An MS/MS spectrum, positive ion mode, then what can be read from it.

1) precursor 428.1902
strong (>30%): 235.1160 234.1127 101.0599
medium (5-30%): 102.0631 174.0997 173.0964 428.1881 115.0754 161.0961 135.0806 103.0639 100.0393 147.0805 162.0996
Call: Ion formula probably C23H27N2O6+. What was isolated is the M+1 isotope of that ion. (p = 0.56). RT = 7.9 min

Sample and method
Source given for the study: Ocean Environmental Samples
Mass spectrometer: Q Exactive
Run details: method: Q Exactive
Dataset: 220420 EcoHABMBARI0421 EnvMetabOrbi
Repository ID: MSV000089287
